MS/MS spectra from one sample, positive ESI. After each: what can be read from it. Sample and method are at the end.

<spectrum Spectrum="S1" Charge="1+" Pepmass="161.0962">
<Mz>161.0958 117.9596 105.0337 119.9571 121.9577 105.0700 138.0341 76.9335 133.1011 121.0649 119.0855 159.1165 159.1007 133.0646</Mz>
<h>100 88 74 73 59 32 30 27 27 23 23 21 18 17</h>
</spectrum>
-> Ion formula probably C11H13O+. The call may need more than this one scan. Some main peaks are unassigned, so the spectrum may be mixed. Eluted at 2794 s.

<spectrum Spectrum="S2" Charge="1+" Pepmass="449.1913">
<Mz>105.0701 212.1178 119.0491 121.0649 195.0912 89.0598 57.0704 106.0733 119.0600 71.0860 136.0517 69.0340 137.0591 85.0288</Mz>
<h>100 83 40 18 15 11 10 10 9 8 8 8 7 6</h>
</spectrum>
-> Small ions: 121.0649 C8H9O+, 105.0701 C8H9+, 89.0598 C4H9O2+, 85.0288 C4H5O2+, 71.0860 C5H11+, 69.0340 C4H5O+, 57.0704 C4H9+. Eluted at 2807 s.

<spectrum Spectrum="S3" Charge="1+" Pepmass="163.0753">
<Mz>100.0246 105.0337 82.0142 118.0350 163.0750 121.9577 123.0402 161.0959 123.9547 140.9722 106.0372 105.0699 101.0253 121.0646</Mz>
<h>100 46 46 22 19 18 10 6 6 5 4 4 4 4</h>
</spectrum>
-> Composition C10H11O2+; not identified further. Some main peaks are unassigned, so the spectrum may be mixed. Eluted at 2791 s.

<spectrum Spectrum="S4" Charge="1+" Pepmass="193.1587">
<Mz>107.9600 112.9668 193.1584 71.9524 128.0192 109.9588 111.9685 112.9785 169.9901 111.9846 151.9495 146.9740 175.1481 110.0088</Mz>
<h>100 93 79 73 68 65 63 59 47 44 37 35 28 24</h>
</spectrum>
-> C13H21O+; most likely C13H20O as [M+H]+. No structure assigned. Some main peaks are unassigned, so the spectrum may be mixed. Eluted at 2788 s.

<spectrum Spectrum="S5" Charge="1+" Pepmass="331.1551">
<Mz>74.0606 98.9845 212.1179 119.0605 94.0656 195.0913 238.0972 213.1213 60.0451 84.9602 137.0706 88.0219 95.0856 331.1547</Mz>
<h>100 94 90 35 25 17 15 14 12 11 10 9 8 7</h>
<annotation>"C3H8NO+" "" "C13H14N3+" "C7H7N2+" "C6H8N+" "C13H11N2+" "C14H12N3O+ (C6H7N lost)" "" "C2H6NO+" "" "C7H9N2O+" "" "C7H11+" "precursor"</annotation>
</spectrum>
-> Ion formula probably C20H19N4O+. Confidence 0.69. Eluted at 2803 s.
Possible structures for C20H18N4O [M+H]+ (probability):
1-(N,N'-diphenylcarbamimidoyl)-3-phenylurea, O=C(NC(=Nc1ccccc1)Nc1ccccc1)Nc1ccccc1 (33%)
not listed (67%)

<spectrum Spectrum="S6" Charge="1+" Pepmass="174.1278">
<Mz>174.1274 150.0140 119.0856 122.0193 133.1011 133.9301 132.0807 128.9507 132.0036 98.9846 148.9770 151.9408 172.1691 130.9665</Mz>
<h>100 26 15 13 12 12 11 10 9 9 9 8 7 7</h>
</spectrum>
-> Ion formula probably C12H16N+. Eluted at 2796 s.

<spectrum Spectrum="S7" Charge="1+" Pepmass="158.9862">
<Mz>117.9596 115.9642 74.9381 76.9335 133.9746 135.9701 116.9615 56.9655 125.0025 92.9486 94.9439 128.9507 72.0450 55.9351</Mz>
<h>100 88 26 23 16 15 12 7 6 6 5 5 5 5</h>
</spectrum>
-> Reads as inorganic or metal-containing ion. Confidence 0.80. Eluted at 2790 s.

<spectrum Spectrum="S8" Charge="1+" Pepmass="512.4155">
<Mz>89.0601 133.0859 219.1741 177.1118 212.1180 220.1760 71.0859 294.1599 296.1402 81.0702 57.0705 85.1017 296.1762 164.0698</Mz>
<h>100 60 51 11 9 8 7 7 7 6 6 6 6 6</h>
<annotation>"C4H9O2+" "C6H13O3+" "C15H23O+" "C8H17O4+" "" "" "C5H11+" "" "" "C6H9+" "C4H9+" "C6H13+" "" "C9H10NO2+"</annotation>
</spectrum>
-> Ion formula probably C26H58NO8+. Confidence 0.68. Eluted at 2792 s.
Possible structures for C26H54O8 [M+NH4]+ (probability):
Dodecylheptaglycol, CCCCCCCCCCCCOCCOCCOCCOCCOCCOCCOCCO (35%)
not listed (65%)

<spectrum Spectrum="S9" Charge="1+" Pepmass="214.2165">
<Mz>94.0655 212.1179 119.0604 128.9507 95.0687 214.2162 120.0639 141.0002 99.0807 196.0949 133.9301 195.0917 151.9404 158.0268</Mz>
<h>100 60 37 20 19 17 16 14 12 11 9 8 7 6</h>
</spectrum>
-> Ion formula probably C13H28NO+. Eluted at 2793 s.

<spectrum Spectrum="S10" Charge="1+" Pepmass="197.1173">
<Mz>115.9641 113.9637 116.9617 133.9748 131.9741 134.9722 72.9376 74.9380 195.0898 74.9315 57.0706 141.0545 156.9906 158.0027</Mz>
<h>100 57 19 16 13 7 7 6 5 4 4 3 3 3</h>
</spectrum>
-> Ion formula probably C11H17O3+. The call may need more than this one scan. Some main peaks are unassigned, so the spectrum may be mixed. Eluted at 2788 s.

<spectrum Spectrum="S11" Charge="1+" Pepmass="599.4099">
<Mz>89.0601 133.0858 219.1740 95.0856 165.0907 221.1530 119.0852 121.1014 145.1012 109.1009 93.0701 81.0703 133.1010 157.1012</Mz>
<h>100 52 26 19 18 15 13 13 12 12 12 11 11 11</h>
<annotation>"" "" "C15H23O+" "C7H11+" "C10H13O2+" "C14H21O2+" "C9H11+" "C9H13+" "C11H13+" "C8H13+" "C7H9+" "C6H9+" "C10H13+" "C12H13+"</annotation>
</spectrum>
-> Ion formula probably C40H55O4+. The call may need more than this one scan. Confidence 0.63. Eluted at 2802 s.

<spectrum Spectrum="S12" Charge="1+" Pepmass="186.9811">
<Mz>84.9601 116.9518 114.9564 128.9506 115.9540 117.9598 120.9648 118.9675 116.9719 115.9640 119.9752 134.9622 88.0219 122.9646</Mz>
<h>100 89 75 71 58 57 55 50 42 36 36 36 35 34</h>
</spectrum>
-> Reads as inorganic or metal-containing ion. Confidence 0.80. Eluted at 2792 s.

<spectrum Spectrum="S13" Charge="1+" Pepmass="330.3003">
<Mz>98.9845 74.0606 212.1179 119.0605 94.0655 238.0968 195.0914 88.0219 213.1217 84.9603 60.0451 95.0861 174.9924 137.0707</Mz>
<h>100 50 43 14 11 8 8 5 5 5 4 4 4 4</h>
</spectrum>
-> Ion formula probably C19H40NO3+. Some main peaks are unassigned, so the spectrum may be mixed. Eluted at 2799 s.

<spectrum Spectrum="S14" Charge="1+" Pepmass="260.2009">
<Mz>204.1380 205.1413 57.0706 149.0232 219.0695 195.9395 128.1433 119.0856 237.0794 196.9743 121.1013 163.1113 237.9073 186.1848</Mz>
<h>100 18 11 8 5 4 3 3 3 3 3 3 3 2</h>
<annotation>"C13H18NO+ (C4H8 lost)" "" "C4H9+" "" "" "" "" "" "" "" "" "" "" ""</annotation>
</spectrum>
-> C17H26NO+; most likely C17H25NO as [M+H]+. No structure assigned. Confidence 0.81. Eluted at 2806 s.

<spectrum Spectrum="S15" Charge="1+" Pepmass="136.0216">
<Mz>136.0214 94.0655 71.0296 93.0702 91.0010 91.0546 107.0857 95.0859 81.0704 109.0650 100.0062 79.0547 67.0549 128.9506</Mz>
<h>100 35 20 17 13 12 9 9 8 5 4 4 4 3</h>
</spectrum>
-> Ion formula probably C7H6NS+. The call may need more than this one scan. Eluted at 2800 s.

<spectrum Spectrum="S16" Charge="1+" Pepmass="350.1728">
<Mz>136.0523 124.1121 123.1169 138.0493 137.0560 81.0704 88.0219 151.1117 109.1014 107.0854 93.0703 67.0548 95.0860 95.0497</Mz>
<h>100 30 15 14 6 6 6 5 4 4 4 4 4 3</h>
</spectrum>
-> Small ions: 151.1117 C10H15O+, 124.1121 C8H14N+, 123.1169 C9H15+, 81.0704 C6H9+. Eluted at 2802 s.

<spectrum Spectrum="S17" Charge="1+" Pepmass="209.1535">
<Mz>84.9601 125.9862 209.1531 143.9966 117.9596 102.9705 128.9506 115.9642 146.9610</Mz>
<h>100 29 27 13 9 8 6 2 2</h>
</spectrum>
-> Ion formula probably C13H21O2+. The call may need more than this one scan. Some main peaks are unassigned, so the spectrum may be mixed. Eluted at 2808 s.

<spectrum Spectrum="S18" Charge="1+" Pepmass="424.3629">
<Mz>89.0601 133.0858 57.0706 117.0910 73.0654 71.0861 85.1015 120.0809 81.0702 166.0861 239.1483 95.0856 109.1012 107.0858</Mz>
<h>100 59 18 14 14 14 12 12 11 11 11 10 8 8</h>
<annotation>"" "" "C4H9+" "C6H13O2+" "C4H9O+" "C5H11+" "C6H13+" "" "C6H9+" "" "C10H23O6+" "C7H11+" "C8H13+" "C8H11+"</annotation>
</spectrum>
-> [M+NH4]+ of C22H46O6; a weak lead is Laureth-5, CCCCCCCCCCCCOCCOCCOCCOCCOCCO or something close to it. Confidence 0.70. Eluted at 2808 s.
Possible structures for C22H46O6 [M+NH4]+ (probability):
Laureth-5, CCCCCCCCCCCCOCCOCCOCCOCCOCCO (43%)
CCCCCCCCCCCCC(O)COCCOCCOCCOCCO (5%)
CCCCCCCCC(CC)COCCOCCOCCOCCOCCO (5%)
not listed (47%)

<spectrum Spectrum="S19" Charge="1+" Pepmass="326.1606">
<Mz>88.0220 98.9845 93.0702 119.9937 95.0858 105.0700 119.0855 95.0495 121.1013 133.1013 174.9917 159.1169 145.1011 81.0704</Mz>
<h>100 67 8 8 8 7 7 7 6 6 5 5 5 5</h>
<annotation>"C3H6NS+" "" "C7H9+" "C3H6NS2+" "C7H11+" "C8H9+" "C9H11+" "C6H7O+" "C9H13+" "C10H13+" "" "C12H15+" "C11H13+" "C6H9+"</annotation>
</spectrum>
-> C17H28NOS2+; most likely C17H27NOS2 as [M+H]+. No structure assigned. Confidence 0.79. Eluted at 2797 s.
Possible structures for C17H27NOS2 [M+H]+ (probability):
CN(C)C(=S)Sc1cc(C(C)(C)C)c(O)c(C(C)(C)C)c1 (44%)
CC1=C(C=CC(=O)CCSC(=S)N(C)C)C(C)(C)CCC1 (9%)
not listed (47%)

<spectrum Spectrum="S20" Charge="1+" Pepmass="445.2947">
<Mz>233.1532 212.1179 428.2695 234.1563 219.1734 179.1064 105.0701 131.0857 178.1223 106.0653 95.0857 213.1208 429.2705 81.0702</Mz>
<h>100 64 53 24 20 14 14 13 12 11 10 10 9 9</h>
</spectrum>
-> Ion formula probably C27H41O5+. Eluted at 2795 s.

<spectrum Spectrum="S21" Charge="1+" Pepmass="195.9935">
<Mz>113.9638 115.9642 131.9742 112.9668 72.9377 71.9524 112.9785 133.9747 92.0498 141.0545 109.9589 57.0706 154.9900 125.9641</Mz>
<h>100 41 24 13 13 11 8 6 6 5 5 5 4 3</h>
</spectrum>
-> Reads as inorganic or metal-containing ion. Confidence 0.80. Eluted at 2804 s.

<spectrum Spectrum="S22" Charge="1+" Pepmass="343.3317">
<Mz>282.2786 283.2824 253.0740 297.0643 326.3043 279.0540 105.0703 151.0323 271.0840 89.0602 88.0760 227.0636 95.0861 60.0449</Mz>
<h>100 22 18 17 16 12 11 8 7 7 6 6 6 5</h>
<annotation>"C18H36NO+ (C2H7NO lost)" "" "" "" "" "" "C8H9+" "" "" "" "C4H10NO+" "" "C7H11+" "C2H6NO+"</annotation>
</spectrum>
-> C20H43N2O2+; most likely C20H42N2O2 as [M+H]+. No structure assigned. Confidence 0.83. Eluted at 2803 s.

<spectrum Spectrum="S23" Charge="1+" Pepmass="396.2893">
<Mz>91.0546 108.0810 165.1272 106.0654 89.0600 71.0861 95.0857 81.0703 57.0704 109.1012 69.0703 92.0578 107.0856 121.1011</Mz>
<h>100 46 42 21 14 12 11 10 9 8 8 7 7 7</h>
<annotation>"C7H7+" "C7H10N+" "C11H17O+" "C7H8N+" "" "C5H11+" "C7H11+" "C6H9+" "C4H9+" "C8H13+" "C5H9+" "" "C8H11+" "C9H13+"</annotation>
</spectrum>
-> C26H38NO2+; most likely C26H37NO2 as [M+H]+. No structure assigned. Confidence 0.88. Eluted at 2789 s.

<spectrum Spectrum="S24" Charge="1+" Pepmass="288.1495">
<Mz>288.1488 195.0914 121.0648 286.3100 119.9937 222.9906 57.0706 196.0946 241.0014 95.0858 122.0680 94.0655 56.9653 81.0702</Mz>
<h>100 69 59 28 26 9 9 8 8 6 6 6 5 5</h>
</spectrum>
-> C19H18N3+; most likely C19H17N3 as [M+H]+. No structure assigned. Eluted at 2802 s.

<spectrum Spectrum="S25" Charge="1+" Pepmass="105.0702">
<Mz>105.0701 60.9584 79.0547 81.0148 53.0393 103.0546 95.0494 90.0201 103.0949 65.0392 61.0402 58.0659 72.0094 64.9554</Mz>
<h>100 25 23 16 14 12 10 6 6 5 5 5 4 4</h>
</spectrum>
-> Composition C8H9+; not identified further. Eluted at 2798 s.

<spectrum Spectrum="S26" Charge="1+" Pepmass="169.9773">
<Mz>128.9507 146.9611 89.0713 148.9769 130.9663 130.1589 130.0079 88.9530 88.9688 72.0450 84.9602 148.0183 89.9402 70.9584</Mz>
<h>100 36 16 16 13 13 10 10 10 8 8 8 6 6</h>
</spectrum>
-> Reads as inorganic or metal-containing ion. Confidence 0.80. Eluted at 2792 s.

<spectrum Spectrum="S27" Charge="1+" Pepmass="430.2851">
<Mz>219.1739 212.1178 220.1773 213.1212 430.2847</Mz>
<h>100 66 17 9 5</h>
<annotation>"C15H23O+" "C13H14N3+" "" "" "precursor"</annotation>
</spectrum>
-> Ion formula probably C28H36N3O+. Confidence 0.63. Eluted at 2793 s.
Possible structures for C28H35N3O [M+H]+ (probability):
CC(C)(C)c1cc(CNC(=Nc2ccccc2)Nc2ccccc2)cc(C(C)(C)C)c1O (in silico) (13%)
not listed (87%)

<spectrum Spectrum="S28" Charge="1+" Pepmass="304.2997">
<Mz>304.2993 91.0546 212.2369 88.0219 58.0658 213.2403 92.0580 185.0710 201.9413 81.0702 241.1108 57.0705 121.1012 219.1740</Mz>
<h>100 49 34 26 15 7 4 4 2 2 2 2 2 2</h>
<annotation>"precursor" "C7H7+" "C14H30N+ (C7H8 lost)" "" "C3H8N+" "" "" "" "" "C6H9+" "" "C4H9+" "C9H13+" ""</annotation>
</spectrum>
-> Composition C21H38N+; not identified further. A better scan would help confirm this. Confidence 0.96. Eluted at 2787 s.

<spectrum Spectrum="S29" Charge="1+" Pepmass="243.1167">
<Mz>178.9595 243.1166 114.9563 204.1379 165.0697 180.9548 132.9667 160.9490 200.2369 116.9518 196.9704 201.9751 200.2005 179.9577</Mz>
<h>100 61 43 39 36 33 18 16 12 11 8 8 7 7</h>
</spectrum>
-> Ion formula probably C19H15+. The call may need more than this one scan. Some main peaks are unassigned, so the spectrum may be mixed. Eluted at 2806 s.

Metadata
Source: Nelumbo nucifera
Acquired on: Q Exactive
Study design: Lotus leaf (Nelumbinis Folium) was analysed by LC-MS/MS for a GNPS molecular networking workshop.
Run details: material: leaf; method: Q Exactive
Data set: Workshop molecular network
Keywords: Lotus leaf (Nelumbinis Folium), GNPS
Accession: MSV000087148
